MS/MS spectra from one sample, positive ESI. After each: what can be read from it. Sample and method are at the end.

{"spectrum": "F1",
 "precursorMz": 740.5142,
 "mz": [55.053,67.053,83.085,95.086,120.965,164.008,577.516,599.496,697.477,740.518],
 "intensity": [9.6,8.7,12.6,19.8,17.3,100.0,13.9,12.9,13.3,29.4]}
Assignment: Neutral losses: C2H8NO4P to 599.496. Fragments with one fitting formula: 95.086 C7H11+, 83.085 C6H11+. Retention time: 1212 s.

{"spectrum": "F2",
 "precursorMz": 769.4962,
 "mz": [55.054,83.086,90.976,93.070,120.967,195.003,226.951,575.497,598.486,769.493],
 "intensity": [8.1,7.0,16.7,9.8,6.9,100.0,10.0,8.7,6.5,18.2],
 "assignment": ["C4H7+","C6H11+","","C7H9+","","C3H9NaO6P+","","","","C40H75NaO10P+ (precursor)"]}
Assignment: Ion formula probably C40H75NaO10P+. Retention time: 1211 s.

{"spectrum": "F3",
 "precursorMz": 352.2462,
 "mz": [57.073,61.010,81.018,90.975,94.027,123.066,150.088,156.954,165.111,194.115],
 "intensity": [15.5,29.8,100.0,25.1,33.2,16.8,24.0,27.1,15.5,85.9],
 "assignment": ["","","CH5O4+","","C3H5NNaO+","","C7H13NNaO+","","","C9H17NNaO2+"]}
Assignment: C18H35NNaO4+; most likely C18H35NO4 as [M+Na]+. No structure assigned. A better scan would help confirm this. Retention time: 1214 s.
Ranked candidates for C18H35NO4 [M+Na]+: CCCCCCCCC1OOC(CCCCCCCC(N)=O)O1 (in silico): 0.14; something else: 0.86

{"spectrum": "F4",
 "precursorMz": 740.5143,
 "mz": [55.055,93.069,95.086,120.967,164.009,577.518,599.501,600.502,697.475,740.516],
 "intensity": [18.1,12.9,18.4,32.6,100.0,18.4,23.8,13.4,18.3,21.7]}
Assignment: Fragments with one fitting formula: 95.086 C7H11+, 55.055 C4H7+. Retention time: 1211 s.

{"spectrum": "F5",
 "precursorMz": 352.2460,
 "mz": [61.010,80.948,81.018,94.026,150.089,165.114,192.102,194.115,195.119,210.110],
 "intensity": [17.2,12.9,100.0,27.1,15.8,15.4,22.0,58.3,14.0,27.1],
 "assignment": ["","","CH5O4+","C3H5NNaO+","C7H13NNaO+","C10H15NO+•","","C9H17NNaO2+","","C9H17NNaO3+"]}
Assignment: C18H35NNaO4+; most likely C18H35NO4 as [M+Na]+. No structure assigned. Retention time: 1211 s.
Ranked candidates for C18H35NO4 [M+Na]+: CCCCCCCCC1OOC(CCCCCCCC(N)=O)O1 (in silico): 0.19; something else: 0.81

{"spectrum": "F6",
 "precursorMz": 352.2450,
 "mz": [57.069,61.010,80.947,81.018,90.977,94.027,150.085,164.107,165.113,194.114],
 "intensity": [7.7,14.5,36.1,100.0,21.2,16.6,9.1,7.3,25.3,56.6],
 "assignment": ["C4H9+","","","CH5O4+","","C3H5NNaO+","","C10H14NO+","C7H17O4+",""]}
Assignment: Ion formula probably C18H35NNaO4+. A better scan would help confirm this. Retention time: 1213 s.
Ranked candidates for C18H35NO4 [M+Na]+: CCCCCCCCC1OOC(CCCCCCCC(N)=O)O1 (in silico): 0.11; something else: 0.89

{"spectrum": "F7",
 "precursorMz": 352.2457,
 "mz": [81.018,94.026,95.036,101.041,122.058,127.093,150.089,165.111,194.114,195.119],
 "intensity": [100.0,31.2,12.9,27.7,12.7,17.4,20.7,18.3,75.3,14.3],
 "assignment": ["CH5O4+","C3H5NNaO+","C5H5NO+•","","C5H9NNaO+","","C7H13NNaO+","C7H17O4+","",""]}
Assignment: C18H35NNaO4+; most likely C18H35NO4 as [M+Na]+. No structure assigned. A better scan would help confirm this. Retention time: 1212 s.
Ranked candidates for C18H35NO4 [M+Na]+: CCCCCCCCC1OOC(CCCCCCCC(N)=O)O1 (in silico): 0.14; something else: 0.86

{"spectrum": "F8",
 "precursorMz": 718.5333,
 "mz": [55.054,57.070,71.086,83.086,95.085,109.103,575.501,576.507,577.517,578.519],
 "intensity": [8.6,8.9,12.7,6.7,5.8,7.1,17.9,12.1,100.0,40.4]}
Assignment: Fragments with one fitting formula: 95.085 C7H11+, 83.086 C6H11+, 71.086 C5H11+, 57.070 C4H9+, 55.054 C4H7+. Retention time: 1211 s.

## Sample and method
Organism or sample type: Pseudomonas aeruginosa
Instrument: timsTOF Pro
Preparation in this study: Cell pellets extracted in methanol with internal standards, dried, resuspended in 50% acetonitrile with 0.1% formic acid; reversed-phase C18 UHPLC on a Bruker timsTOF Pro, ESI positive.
Sample metadata: material: bacterial cell pellet; strain: isolate ESP083; method: reversed-phase C18 LC-MS, ESI positive, timsTOF Pro; medium: LB medium; extract: methanol; time: grown to OD600 about 2
Project: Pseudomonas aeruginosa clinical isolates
Tags: Pseudomonas aeruginosa
